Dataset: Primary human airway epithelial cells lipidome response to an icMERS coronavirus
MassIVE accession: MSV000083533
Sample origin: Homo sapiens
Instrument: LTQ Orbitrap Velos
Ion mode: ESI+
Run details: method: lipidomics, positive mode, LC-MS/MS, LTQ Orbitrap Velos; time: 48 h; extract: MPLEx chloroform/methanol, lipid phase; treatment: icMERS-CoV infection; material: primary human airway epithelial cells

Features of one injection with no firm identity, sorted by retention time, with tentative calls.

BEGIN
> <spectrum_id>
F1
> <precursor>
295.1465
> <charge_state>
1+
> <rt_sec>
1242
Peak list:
* 91.0538 : 30 [C7H7+]
* 98.9837 : 7
* 109.1007 : 2
* 127.0148 : 12
* 167.0845 : 19 [C13H11+ (C10H8 lost)]
* 179.0844 : 2
* 191.0844 : 5 [C15H11+ (C8H8 lost)]
* 203.0843 : 3 [C16H11+ (C7H8 lost)]
* 217.0999 : 62 [C17H13+ (C6H6 lost)]
* 295.1466 : 100 [precursor]
END
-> Best ion formula, uncertain: C23H19+.

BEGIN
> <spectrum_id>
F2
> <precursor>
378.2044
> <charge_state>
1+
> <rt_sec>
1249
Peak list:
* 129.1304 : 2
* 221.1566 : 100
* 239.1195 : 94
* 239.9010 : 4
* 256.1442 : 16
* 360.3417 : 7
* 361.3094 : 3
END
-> Best ion formula, uncertain: C24H28NO3+. A better scan would help confirm this. Some main peaks are unassigned, so the spectrum may be mixed.

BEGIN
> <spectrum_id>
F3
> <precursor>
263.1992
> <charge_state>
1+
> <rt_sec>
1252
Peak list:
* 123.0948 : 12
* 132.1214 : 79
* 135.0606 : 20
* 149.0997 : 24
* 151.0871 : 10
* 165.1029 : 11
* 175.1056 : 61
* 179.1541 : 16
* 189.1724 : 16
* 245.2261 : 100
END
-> Composition C17H27O2+; not identified further. A better scan would help confirm this. Some main peaks are unassigned, so the spectrum may be mixed.

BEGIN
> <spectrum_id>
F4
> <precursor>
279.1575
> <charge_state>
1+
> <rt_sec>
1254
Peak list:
* 109.1006 : 2
* 149.0225 : 100 [C8H5O3+ (C8H18O lost)]
* 261.2195 : 3
END
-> Likely formula C16H22O4 ([M+H]+, ion C16H23O4+). Class: Benzene and substituted derivatives.
Structure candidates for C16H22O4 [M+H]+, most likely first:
  0.30 Dibutyl phthalate, CCCCOC(=O)c1ccccc1C(=O)OCCCC
  0.07 Diisobutyl phthalate, CC(C)COC(=O)c1ccccc1C(=O)OCC(C)C
  0.05 MEHP, CCCCC(CC)COC(=O)c1ccccc1C(=O)O
  0.58 other

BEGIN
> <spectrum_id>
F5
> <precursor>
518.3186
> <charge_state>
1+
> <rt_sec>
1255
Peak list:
* 104.1065 : 54 [C5H14NO+]
* 146.9810 : 10 [C2H5NaO4P+]
* 313.2722 : 6 [C19H37O3+]
* 459.2456 : 100 [C21H41NaO7P+ (C3H9N lost)]
* 518.3195 : 10 [precursor]
END
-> Probably LPC 16:0, C24H50NO7P, as [M+Na]+.

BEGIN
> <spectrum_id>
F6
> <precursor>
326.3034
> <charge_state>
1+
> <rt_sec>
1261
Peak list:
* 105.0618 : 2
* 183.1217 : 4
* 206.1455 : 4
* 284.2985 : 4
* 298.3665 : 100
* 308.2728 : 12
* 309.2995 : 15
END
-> Composition C20H40NO2+; not identified further. Some main peaks are unassigned, so the spectrum may be mixed.

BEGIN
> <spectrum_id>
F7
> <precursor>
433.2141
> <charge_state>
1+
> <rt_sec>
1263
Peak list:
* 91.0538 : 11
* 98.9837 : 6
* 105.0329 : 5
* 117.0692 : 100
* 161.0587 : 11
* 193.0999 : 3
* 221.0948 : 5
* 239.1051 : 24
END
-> Tentative formulas, best first: C31H29O2+ (score 0.50, explains 90%); C19H33N2O9+ (score 0.08, explains 90%). Under C31H29O2+: peaks explained: 239.1051 C16H15O2+, 221.0948 C16H13O+, 161.0587 C10H9O2+, 117.0692 C9H9+, 105.0329 C7H5O+, 91.0538 C7H7+.

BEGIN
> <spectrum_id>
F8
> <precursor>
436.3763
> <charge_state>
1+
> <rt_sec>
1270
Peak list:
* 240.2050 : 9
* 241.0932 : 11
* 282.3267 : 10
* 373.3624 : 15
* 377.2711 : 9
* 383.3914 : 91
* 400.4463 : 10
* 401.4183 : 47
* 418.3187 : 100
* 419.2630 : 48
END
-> Best ion formula, uncertain: C27H50NO3+. A better scan would help confirm this. Some main peaks are unassigned, so the spectrum may be mixed.

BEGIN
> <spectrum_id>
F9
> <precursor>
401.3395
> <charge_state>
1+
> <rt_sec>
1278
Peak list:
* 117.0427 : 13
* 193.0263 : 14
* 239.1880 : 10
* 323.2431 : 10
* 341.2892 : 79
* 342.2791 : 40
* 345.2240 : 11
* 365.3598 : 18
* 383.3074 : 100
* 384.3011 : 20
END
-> Best ion formula, uncertain: C27H45O2+. A better scan would help confirm this. Some main peaks are unassigned, so the spectrum may be mixed.

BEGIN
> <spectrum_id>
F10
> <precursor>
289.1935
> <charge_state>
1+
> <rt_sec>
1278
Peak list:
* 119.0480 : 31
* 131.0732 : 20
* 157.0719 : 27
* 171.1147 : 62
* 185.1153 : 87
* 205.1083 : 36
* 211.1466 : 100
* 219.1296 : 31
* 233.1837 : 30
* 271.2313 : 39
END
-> Neutral losses: C6H6 to 211.1466.

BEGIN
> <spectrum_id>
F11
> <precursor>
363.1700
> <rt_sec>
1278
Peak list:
* 133.0853 : 8
* 195.1218 : 6
* 251.0456 : 57 [C12H12O4P+ (C8H16 lost)]
* 307.1077 : 100 [C16H20O4P+ (C4H8 lost)]
* 363.1700 : 52 [precursor]
END
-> Likely formula C20H27O4P ([M+H]+, ion C20H28O4P+).
Structure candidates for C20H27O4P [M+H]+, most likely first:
  0.28 bis(4-tert-butylphenyl) hydrogen phosphate, CC(C)(C)c1ccc(OP(=O)(O)Oc2ccc(C(C)(C)C)cc2)cc1
  0.08 bis(2-tert-butylphenyl) hydrogen phosphate, CC(C)(C)c1ccccc1OP(=O)(O)Oc1ccccc1C(C)(C)C
  0.64 other

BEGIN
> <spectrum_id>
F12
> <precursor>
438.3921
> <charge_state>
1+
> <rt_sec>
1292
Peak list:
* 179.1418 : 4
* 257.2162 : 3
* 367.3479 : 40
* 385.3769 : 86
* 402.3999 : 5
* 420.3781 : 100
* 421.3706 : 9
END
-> Best ion formula, uncertain: C27H52NO3+. A better scan would help confirm this.

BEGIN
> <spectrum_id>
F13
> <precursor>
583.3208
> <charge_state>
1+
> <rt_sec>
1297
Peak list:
* 95.0849 : 16 [C7H11+]
* 98.9831 : 8 [H4O4P+]
* 105.0324 : 13 [C7H5O+]
* 155.0093 : 100 [C3H8O5P+]
* 162.9050 : 8
* 184.0713 : 8
* 193.0991 : 9 [C15H13+]
* 313.1179 : 30 [C15H22O5P+]
* 341.3028 : 58 [C21H41O3+]
* 498.2516 : 9
END
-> Probably LPI 18:0, C27H53O12P, as [M+H-H2O]+.

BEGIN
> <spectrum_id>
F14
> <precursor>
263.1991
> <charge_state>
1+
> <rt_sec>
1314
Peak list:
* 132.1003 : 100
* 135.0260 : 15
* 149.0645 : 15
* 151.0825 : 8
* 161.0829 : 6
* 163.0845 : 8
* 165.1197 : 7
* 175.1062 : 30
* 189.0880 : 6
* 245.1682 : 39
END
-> Composition C17H27O2+; not identified further. A better scan would help confirm this. Some main peaks are unassigned, so the spectrum may be mixed.

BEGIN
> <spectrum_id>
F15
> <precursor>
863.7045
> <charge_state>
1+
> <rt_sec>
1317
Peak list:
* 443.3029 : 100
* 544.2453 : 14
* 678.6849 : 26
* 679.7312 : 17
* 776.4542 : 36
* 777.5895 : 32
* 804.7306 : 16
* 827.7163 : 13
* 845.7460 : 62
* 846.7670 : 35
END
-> Best ion formula, uncertain: C54H96NaO6+. This ion alone may not settle the call. Some main peaks are unassigned, so the spectrum may be mixed.

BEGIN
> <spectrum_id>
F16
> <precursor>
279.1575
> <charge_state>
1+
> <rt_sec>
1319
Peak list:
* 95.0846 : 2
* 109.1006 : 2
* 149.0224 : 100 [C8H5O3+ (C8H18O lost)]
* 261.2189 : 2
END
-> Likely formula C16H22O4 ([M+H]+, ion C16H23O4+). Class: Benzene and substituted derivatives.
Structure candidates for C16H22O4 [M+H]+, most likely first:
  0.30 Dibutyl phthalate, CCCCOC(=O)c1ccccc1C(=O)OCCCC
  0.07 Diisobutyl phthalate, CC(C)COC(=O)c1ccccc1C(=O)OCC(C)C
  0.05 MEHP, CCCCC(CC)COC(=O)c1ccccc1C(=O)O
  0.58 other

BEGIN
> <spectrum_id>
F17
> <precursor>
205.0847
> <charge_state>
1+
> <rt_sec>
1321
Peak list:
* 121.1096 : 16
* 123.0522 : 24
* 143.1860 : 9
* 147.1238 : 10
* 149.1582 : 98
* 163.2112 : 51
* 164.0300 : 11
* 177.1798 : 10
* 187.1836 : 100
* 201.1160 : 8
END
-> Best ion formula, uncertain: C12H13O3+. A better scan would help confirm this. Some main peaks are unassigned, so the spectrum may be mixed.

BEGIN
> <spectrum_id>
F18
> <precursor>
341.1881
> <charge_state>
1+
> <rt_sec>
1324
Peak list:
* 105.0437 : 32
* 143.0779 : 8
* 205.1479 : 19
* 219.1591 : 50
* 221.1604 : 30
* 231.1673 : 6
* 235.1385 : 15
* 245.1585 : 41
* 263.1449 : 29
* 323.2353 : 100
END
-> Best ion formula, uncertain: C25H25O+. A better scan would help confirm this. Some main peaks are unassigned, so the spectrum may be mixed.

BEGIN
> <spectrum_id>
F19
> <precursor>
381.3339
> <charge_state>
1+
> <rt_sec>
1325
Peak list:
* 95.0850 : 23 [C7H11+]
* 109.1005 : 60 [C8H13+]
* 123.1160 : 35 [C9H15+]
* 137.1315 : 18 [C10H17+]
* 140.1425 : 44
* 151.1471 : 35 [C11H19+]
* 163.1471 : 15 [C12H19+]
* 191.1782 : 20 [C14H23+ (C10H22O3 lost)]
* 345.3128 : 24 [C24H41O+ (2 H2O lost)]
* 363.3234 : 100 [C24H43O2+ (H2O lost)]
END
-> Likely formula C24H44O3 ([M+H]+, ion C24H45O3+).

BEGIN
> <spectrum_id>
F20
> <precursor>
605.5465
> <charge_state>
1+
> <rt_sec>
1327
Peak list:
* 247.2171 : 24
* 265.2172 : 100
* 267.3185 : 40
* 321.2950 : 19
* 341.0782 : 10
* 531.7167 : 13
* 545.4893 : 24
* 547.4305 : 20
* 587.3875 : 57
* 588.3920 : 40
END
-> Best ion formula, uncertain: C39H73O4+.

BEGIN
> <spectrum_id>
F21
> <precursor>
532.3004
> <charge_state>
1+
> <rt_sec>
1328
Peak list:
* 93.0694 : 12 [C7H9+]
* 95.0850 : 8 [C7H11+]
* 103.0384 : 100 [C4H7O3+]
* 107.0849 : 9 [C8H11+]
* 121.1004 : 11 [C9H13+]
* 157.0485 : 19 [C7H9O4+]
* 205.1937 : 13 [C15H25+]
* 271.2404 : 20 [C20H31+]
* 332.2928 : 10 [C22H38NO+]
* 391.2820 : 76 [C24H39O4+ (C2H8NO4P lost)]
END
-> Best ion formula, uncertain: C26H47NO8P+. Class: Glycerophospholipids.

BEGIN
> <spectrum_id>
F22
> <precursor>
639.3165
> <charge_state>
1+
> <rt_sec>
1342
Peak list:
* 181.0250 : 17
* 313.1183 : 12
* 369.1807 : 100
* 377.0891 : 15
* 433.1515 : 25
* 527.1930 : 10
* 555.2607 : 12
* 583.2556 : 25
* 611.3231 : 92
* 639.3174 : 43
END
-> Neutral losses: CO to 611.3231, C4H8 to 583.2556. Tentative formulas, best first: C33H53O8P2+ (score 0.40, explains 100%).

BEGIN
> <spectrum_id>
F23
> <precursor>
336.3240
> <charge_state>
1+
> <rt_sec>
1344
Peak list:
* 95.0851 : 70 [C7H11+]
* 97.1007 : 48 [C7H13+]
* 100.0752 : 30 [C5H10NO+]
* 109.1006 : 64 [C8H13+]
* 121.1004 : 33 [C9H13+]
* 123.1161 : 44 [C9H15+]
* 135.1160 : 32 [C10H15+]
* 301.2870 : 87 [C22H37+ (H2O + NH3 lost)]
* 319.2978 : 100 [C22H39O+ (NH3 lost)]
* 336.3238 : 60 [precursor]
END
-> Tentatively the lipid FA 22:2 amide (C22H41NO, [M+H]+).

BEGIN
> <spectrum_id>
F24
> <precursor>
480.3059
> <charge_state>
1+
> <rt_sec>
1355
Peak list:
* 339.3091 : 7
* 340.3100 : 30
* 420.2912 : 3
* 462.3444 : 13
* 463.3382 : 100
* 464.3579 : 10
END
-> Best ion formula, uncertain: C23H47NO7P+. Some main peaks are unassigned, so the spectrum may be mixed.

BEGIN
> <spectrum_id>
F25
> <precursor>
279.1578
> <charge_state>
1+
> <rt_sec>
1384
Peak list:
* 95.0852 : 3
* 109.1007 : 3
* 123.1162 : 3
* 149.0225 : 100 [C8H5O3+ (C8H18O lost)]
* 261.2199 : 4
END
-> Likely formula C16H22O4 ([M+H]+, ion C16H23O4+). Class: Benzene and substituted derivatives.
Structure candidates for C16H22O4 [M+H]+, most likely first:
  0.30 Dibutyl phthalate, CCCCOC(=O)c1ccccc1C(=O)OCCCC
  0.07 Diisobutyl phthalate, CC(C)COC(=O)c1ccccc1C(=O)OCC(C)C
  0.05 MEHP, CCCCC(CC)COC(=O)c1ccccc1C(=O)O
  0.58 other

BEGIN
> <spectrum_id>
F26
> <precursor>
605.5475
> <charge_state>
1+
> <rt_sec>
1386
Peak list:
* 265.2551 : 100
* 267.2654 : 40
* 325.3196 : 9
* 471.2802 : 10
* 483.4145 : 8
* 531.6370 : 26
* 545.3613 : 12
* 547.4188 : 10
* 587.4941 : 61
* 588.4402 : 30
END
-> Best ion formula, uncertain: C39H73O4+.

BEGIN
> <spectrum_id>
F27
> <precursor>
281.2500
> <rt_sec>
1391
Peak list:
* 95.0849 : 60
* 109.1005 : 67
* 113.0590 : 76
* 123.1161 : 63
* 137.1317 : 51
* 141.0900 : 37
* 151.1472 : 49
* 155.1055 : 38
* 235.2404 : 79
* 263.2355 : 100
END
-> No confident match or formula.

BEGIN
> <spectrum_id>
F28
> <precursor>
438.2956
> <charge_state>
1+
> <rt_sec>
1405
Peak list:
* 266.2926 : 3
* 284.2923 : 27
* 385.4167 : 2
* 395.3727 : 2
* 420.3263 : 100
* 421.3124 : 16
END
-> Composition C21H45NO6P+; not identified further. A better scan would help confirm this. Some main peaks are unassigned, so the spectrum may be mixed.

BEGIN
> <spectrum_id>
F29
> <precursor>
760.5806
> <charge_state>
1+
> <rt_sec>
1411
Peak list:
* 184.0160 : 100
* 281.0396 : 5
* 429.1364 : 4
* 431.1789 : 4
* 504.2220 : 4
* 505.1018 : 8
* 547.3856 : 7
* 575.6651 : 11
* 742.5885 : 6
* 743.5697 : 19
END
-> Best ion formula, uncertain: C42H83NO8P+. A better scan would help confirm this.

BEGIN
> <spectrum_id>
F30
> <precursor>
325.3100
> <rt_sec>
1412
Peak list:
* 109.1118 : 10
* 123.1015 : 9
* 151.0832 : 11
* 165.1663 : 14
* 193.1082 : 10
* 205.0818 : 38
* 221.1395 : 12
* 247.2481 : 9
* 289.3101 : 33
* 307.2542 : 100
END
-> Composition C21H41O2+; not identified further. A better scan would help confirm this. Some main peaks are unassigned, so the spectrum may be mixed.
